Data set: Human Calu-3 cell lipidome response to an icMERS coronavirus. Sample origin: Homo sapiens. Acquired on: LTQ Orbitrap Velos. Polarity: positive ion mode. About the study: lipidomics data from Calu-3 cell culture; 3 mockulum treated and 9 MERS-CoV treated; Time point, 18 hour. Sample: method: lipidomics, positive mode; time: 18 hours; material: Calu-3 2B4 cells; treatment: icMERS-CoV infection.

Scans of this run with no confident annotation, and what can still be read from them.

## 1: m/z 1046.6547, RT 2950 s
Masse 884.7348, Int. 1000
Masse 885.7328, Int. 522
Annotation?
Best ion formula, uncertain: C52H97NNaO18+. Another ion of the same compound would help confirm this.

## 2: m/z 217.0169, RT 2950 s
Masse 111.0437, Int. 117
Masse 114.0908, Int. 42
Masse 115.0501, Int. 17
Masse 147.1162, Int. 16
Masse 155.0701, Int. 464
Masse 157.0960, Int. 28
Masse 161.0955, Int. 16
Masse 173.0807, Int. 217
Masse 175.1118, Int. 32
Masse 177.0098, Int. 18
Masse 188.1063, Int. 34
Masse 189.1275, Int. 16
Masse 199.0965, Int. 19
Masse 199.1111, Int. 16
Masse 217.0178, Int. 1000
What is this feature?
Fragments with one fitting formula: 111.0437 C6H7O2+.

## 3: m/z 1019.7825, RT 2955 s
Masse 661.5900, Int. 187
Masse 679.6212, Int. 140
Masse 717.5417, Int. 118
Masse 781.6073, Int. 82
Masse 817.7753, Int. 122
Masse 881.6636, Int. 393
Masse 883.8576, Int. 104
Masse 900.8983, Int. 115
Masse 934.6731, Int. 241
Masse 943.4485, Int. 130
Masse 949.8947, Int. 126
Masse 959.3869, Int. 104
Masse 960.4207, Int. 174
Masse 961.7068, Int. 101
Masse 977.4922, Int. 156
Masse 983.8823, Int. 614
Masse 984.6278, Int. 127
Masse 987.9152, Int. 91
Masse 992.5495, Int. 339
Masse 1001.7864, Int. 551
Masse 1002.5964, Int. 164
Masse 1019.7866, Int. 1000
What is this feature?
Best ion formula, uncertain: C59H107N2O11+. Another ion of the same compound would help confirm this.

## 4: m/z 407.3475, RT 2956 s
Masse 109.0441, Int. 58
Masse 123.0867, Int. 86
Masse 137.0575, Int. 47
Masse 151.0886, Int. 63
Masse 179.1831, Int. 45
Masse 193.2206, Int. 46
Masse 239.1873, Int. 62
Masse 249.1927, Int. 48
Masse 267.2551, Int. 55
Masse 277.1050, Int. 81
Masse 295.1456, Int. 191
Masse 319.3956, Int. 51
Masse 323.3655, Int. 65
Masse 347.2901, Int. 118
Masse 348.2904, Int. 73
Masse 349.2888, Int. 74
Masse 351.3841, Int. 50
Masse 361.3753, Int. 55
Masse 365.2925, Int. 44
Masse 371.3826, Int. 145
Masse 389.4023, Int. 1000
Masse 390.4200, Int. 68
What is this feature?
Best ion formula, uncertain: C24H48NaO3+. This scan alone may not settle the call.

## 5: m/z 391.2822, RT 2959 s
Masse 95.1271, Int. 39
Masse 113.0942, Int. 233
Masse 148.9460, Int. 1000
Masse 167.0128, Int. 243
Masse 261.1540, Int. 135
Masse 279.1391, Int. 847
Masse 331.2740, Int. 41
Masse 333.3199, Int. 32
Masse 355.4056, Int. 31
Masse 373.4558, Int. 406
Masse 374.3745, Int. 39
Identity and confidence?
Best ion formula, uncertain: C24H39O4+. Some main peaks are unassigned, so the spectrum may be mixed.

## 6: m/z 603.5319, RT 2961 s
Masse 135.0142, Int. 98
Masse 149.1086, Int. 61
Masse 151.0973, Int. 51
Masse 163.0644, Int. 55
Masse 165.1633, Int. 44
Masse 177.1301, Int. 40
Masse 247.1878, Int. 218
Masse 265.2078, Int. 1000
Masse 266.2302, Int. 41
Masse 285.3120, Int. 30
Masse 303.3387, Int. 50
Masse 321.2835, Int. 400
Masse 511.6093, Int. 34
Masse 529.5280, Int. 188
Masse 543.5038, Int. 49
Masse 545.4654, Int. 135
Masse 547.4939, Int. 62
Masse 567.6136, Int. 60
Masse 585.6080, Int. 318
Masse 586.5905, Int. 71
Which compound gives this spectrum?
Best ion formula, uncertain: C39H71O4+. Some main peaks are unassigned, so the spectrum may be mixed.

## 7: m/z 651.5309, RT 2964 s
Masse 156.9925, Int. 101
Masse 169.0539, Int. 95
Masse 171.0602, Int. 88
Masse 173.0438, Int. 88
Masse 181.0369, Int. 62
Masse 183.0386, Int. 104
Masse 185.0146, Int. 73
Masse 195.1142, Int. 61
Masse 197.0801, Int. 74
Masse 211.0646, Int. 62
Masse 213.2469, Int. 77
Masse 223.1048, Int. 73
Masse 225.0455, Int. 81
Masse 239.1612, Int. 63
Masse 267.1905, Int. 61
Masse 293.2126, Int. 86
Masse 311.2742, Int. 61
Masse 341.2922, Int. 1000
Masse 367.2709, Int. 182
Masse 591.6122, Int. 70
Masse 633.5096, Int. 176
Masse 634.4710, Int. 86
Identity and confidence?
Ion formula C43H71O4+; adduct and structure open. This scan alone may not settle the call. Some main peaks are unassigned, so the spectrum may be mixed.

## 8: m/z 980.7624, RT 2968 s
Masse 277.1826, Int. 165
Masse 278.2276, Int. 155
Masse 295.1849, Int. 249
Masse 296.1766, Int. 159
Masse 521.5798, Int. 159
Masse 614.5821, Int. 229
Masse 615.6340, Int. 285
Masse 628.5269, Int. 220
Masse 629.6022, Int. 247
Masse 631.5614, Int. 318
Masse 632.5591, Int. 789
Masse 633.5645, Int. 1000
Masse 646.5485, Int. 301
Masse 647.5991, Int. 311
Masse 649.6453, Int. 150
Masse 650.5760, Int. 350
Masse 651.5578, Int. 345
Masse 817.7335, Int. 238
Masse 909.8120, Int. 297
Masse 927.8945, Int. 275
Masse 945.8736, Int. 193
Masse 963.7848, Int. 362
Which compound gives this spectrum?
Best ion formula, uncertain: C57H104NO11+. What was isolated is the M+2 isotope of that ion.

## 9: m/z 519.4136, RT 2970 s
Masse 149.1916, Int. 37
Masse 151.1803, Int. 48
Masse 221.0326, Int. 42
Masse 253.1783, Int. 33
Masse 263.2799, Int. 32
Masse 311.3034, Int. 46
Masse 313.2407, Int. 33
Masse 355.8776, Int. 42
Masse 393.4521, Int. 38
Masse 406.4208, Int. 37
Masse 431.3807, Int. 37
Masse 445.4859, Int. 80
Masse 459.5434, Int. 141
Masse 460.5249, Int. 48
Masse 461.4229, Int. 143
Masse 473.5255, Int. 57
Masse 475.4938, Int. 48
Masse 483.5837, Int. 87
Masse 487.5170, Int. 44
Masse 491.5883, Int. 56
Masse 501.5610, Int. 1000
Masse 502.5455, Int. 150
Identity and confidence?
Best ion formula, uncertain: C31H55N2O4+. This scan alone may not settle the call.

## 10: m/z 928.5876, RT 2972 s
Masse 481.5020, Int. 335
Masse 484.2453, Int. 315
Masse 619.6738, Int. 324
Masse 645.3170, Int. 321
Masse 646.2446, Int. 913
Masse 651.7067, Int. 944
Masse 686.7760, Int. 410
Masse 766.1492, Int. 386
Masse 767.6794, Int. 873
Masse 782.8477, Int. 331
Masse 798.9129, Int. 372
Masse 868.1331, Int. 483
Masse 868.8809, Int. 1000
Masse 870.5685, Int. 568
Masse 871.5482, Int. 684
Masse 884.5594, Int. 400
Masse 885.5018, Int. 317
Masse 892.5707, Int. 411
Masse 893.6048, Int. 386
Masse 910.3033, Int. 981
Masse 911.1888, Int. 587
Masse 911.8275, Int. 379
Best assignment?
Best ion formula, uncertain: C49H87NO13P+. This scan alone may not settle the call. Some main peaks are unassigned, so the spectrum may be mixed.

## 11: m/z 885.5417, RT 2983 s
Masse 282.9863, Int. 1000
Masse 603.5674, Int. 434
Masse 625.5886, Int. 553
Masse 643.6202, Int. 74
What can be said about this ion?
Best ion formula, uncertain: C45H83NaO13P+. This scan alone may not settle the call.

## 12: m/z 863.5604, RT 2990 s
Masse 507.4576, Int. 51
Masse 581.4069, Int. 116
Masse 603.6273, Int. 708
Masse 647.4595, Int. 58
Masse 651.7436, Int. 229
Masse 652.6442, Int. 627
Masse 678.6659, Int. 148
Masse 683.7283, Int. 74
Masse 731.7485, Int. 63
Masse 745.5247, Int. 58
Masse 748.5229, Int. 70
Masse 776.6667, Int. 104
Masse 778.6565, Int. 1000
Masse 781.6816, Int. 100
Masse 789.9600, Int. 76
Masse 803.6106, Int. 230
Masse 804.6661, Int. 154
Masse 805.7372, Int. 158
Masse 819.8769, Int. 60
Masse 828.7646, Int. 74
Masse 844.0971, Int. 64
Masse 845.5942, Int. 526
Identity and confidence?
Best ion formula, uncertain: C45H84O13P+. Another ion of the same compound would help confirm this. Some main peaks are unassigned, so the spectrum may be mixed.

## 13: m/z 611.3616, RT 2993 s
Masse 443.1770, Int. 125 "C28H28O3P+"
Masse 499.2388, Int. 1000 "C32H36O3P+"
Masse 555.3015, Int. 250 "C36H44O3P+"
Best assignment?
Best ion formula, uncertain: C40H52O3P+. Likely class: Benzene and substituted derivatives.
Ranked candidates for C40H51O3P [M+H]+: CC(C)(C)c1ccc(OP(Oc2ccc(-c3ccccc3)cc2)Oc2ccc(C(C)(C)C)cc2C(C)(C)C)c(C(C)(C)C)c1 (in silico): 0.10; something else: 0.90

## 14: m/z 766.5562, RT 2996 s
Masse 183.9699, Int. 122
Masse 311.2902, Int. 34
Masse 375.3077, Int. 36
Masse 403.4075, Int. 30
Masse 579.7817, Int. 44
Masse 581.6880, Int. 53
Masse 611.5177, Int. 172 "C37H72O4P+"
Masse 625.5314, Int. 1000 "C38H74O4P+"
Masse 668.7083, Int. 50
Masse 679.6067, Int. 42
Masse 706.6131, Int. 54
Masse 707.5961, Int. 151
Masse 708.8314, Int. 73
Masse 731.7576, Int. 40
Masse 748.6487, Int. 150
Masse 749.6274, Int. 147
Annotation?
Best ion formula, uncertain: C40H81NO10P+.

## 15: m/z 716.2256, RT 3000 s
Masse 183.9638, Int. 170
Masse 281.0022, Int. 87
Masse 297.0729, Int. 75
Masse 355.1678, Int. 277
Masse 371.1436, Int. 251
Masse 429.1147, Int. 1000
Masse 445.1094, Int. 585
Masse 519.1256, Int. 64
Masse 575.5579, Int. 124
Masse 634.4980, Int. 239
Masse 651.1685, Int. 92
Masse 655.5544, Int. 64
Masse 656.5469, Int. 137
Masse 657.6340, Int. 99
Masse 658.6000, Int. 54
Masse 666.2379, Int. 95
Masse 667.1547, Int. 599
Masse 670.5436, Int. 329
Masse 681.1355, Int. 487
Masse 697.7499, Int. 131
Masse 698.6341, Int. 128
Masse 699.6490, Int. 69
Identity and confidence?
Reads as siloxane background ion. This scan alone may not settle the call.

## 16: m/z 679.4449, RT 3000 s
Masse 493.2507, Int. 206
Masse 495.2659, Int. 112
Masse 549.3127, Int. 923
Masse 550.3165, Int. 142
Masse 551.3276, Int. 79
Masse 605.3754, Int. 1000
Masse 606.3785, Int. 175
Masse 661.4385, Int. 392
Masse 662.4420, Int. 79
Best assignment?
Mass differences fit H2O to 661.4385. Ranked ion formulas (unconfirmed): C42H64O5P+, score 0.36; C32H63N4O11+, score 0.10.

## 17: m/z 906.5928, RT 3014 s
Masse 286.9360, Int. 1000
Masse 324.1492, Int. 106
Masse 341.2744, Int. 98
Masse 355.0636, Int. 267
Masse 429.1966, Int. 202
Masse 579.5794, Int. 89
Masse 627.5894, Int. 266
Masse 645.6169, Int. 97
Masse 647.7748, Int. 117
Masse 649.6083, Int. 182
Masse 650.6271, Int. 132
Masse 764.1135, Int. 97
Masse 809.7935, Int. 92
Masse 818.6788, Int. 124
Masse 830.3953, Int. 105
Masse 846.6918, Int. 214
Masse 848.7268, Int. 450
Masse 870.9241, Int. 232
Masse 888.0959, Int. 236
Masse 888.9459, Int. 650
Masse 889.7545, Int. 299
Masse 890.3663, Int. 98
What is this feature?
Best ion formula, uncertain: C47H87NO13P+. What was isolated is the M+2 isotope of that ion.

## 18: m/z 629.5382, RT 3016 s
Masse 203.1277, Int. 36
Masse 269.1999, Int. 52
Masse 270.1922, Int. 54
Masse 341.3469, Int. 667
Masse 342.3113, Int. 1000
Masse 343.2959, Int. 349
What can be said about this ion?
Best ion formula, uncertain: C41H71O4+. What was isolated is the M+2 isotope of that ion.

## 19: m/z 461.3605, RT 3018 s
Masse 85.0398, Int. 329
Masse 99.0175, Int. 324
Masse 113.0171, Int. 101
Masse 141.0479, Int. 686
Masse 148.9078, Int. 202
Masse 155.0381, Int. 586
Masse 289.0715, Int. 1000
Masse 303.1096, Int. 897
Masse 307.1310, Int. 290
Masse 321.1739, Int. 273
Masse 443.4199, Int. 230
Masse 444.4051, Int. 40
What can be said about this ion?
Ion formula C29H49O4+; adduct and structure open. This scan alone may not settle the call. Some main peaks are unassigned, so the spectrum may be mixed.

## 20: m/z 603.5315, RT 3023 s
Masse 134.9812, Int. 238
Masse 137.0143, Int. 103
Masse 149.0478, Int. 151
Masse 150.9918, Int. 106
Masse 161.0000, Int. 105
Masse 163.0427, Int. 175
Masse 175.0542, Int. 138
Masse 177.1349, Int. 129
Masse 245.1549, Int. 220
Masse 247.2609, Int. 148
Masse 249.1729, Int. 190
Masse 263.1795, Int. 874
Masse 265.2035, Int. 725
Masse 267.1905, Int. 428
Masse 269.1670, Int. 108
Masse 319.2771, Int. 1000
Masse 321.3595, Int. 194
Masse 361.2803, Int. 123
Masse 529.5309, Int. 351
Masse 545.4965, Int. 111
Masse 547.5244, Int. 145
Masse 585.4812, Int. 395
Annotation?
Best ion formula, uncertain: C39H71O4+.

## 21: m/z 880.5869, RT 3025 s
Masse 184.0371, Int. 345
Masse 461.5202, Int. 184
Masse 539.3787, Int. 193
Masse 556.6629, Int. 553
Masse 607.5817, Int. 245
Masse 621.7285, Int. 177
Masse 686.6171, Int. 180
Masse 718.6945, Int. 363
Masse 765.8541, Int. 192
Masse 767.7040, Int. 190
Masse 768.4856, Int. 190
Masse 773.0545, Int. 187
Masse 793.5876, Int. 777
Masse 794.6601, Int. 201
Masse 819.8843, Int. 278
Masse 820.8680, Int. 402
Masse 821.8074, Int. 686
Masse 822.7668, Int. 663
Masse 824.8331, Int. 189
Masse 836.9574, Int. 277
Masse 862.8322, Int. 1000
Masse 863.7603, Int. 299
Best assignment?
Best ion formula, uncertain: C45H87NO13P+. This scan alone may not settle the call. Some main peaks are unassigned, so the spectrum may be mixed.

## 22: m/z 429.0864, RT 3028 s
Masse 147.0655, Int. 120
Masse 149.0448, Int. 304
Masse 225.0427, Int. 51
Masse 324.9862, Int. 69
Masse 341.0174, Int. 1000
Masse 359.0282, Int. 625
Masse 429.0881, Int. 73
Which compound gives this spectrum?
Reads as siloxane background ion.
